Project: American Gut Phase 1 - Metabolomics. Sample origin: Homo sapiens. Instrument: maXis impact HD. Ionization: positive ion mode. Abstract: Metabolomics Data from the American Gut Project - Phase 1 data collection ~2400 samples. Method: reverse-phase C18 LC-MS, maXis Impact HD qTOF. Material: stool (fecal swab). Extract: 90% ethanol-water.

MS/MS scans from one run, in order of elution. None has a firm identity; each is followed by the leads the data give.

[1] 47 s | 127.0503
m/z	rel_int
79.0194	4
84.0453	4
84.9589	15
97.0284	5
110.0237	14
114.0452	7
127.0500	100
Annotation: The ion is C5H7N2O2+. This scan alone may not settle the call.

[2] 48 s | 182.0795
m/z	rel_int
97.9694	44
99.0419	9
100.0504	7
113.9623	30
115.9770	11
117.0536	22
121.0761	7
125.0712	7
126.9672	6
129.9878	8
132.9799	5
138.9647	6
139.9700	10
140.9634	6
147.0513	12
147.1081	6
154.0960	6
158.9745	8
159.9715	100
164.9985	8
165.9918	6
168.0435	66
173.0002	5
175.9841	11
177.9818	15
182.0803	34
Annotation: Reads as inorganic or metal-containing ion. This scan alone may not settle the call.

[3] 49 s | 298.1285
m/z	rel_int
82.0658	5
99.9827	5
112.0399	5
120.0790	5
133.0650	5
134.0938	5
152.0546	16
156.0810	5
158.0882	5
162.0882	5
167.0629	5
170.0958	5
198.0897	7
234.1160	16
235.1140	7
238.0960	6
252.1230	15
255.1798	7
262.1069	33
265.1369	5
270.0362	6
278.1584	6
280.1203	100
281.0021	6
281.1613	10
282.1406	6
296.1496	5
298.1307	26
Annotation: Best ion formula, uncertain: C14H20NO6+.

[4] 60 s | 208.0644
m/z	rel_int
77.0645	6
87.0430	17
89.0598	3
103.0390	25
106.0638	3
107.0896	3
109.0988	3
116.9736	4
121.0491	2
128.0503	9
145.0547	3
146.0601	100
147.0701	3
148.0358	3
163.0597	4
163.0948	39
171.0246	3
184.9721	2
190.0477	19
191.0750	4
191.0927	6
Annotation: By mass alone: 128.0503 C9H6N+, 103.0390 C4H7O3+.

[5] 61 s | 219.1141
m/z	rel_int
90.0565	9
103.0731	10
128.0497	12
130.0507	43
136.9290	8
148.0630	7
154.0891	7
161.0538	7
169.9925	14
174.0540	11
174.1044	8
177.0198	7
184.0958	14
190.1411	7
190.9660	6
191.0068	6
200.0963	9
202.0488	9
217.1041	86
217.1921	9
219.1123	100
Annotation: Mass differences fit C3H9NO2 to 128.0497. By mass alone: 128.0497 C9H6N+.

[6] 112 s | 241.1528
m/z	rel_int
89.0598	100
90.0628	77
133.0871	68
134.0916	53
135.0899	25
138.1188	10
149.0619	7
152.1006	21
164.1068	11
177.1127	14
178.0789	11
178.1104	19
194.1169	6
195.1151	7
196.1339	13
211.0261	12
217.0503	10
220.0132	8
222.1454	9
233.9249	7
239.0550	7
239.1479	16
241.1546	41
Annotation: Best ion formula, uncertain: C10H22N2NaO3+. Another ion of the same compound would help confirm this.

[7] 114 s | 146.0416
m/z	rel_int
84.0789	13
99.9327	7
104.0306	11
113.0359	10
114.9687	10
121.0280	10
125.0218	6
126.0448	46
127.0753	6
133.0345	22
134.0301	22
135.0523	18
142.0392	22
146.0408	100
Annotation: Mass differences fit C2H2O to 104.0306.

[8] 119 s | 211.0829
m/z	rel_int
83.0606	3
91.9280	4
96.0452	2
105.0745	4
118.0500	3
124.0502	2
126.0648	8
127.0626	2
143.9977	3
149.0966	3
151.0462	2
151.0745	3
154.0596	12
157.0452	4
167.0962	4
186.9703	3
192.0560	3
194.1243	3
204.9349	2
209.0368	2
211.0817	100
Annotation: Best ion formula, uncertain: C8H11N4O3+.

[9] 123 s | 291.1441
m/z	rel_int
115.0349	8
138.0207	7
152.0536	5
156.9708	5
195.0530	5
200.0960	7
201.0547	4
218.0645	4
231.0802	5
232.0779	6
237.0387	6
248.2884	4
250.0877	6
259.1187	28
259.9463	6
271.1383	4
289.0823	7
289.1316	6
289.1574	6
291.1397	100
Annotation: Mass differences fit HF to 271.1383, CH4O to 259.1187.

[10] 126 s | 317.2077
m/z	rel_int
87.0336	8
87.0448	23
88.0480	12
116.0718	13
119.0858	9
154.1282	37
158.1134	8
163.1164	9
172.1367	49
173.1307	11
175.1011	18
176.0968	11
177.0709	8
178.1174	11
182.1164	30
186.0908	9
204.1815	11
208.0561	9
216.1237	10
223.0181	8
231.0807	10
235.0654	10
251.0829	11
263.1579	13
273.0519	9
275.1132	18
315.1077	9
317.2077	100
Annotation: By mass alone: 119.0858 C9H11+, 87.0448 C4H7O2+.

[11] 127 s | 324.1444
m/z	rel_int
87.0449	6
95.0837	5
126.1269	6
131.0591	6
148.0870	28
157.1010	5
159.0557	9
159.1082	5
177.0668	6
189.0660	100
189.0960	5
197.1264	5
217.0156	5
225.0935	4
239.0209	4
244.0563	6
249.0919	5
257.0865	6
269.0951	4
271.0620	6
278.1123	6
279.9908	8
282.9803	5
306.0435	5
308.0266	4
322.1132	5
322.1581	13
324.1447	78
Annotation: By mass alone: 148.0870 C8H10N3+, 87.0449 C4H7O2+.

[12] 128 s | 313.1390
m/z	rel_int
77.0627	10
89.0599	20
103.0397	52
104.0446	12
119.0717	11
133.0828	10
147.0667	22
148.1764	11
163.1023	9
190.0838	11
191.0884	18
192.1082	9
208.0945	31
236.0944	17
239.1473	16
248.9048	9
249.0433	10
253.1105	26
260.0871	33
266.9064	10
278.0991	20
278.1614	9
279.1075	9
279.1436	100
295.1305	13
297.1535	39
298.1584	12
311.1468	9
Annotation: By mass alone: 147.0667 C7H7N4+, 103.0397 C4H7O3+, 89.0599 C4H9O2+. Commonly read as 89.0599 (polyethylene glycol unit), though other structures fit.

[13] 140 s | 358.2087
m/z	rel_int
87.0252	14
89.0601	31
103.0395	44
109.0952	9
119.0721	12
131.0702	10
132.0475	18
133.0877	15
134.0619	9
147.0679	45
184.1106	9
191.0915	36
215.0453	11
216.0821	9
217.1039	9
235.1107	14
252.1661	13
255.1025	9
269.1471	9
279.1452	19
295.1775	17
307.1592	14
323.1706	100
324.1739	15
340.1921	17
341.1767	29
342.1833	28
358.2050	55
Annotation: Mass differences fit H2O + NH3 to 323.1706. By mass alone: 103.0395 C4H7O3+, 89.0601 C4H9O2+. Commonly read as 89.0601 (polyethylene glycol unit), though other structures fit.

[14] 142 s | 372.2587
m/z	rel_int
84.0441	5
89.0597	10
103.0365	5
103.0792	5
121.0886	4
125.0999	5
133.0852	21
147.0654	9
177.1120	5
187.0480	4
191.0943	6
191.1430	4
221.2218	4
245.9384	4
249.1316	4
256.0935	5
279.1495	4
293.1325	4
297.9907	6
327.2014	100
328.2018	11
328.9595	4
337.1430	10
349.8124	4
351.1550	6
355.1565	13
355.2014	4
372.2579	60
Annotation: Mass differences fit C2H7N to 327.2014. By mass alone: 89.0597 C4H9O2+, 84.0441 C4H6NO+.

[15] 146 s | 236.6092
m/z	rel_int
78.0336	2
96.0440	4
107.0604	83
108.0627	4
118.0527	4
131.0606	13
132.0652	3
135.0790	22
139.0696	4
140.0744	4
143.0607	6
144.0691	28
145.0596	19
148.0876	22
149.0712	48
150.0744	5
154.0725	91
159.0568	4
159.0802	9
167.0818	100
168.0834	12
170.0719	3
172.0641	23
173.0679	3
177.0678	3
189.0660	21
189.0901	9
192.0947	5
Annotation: No confident match or formula.

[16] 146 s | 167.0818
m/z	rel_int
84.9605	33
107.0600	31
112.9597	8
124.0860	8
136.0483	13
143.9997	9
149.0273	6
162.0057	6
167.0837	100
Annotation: Mass differences fit C2H4O2 to 107.0600. By mass alone: 107.0600 C6H7N2+.

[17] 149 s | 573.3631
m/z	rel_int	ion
145.1027	5
147.0728	3
171.0130	3
173.1348	5
187.1466	4
190.1280	3
191.0935	3
191.1431	5	C13H19O+
193.1228	4	C12H17O2+
215.1440	4	C15H19O+
218.0758	4
221.1404	4
233.1539	23	C15H21O2+
234.1604	6
251.1667	15
252.1659	5
258.1464	3
268.9961	4
269.1752	100	C15H25O4+
270.1797	23
287.1560	4
341.1113	5
373.1715	3
401.6862	3
409.1814	6
451.2307	3
467.1742	4
570.2317	6
Annotation: The ion is C30H53O10+. This scan alone may not settle the call.

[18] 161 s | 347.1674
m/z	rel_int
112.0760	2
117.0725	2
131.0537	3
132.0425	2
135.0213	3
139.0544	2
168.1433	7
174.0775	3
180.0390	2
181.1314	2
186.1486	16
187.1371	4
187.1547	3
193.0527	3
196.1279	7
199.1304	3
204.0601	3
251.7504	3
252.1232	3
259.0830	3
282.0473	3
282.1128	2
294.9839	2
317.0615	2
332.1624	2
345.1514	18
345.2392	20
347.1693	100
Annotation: By mass alone: 112.0760 C6H10NO+.

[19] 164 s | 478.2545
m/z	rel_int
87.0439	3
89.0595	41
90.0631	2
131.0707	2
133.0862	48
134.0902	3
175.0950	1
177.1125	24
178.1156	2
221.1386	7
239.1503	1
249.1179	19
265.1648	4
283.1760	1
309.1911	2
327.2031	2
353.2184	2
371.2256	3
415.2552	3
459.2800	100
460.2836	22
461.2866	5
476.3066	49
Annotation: By mass alone: 89.0595 C4H9O2+. Commonly read as 89.0595 (polyethylene glycol unit), though other structures fit.
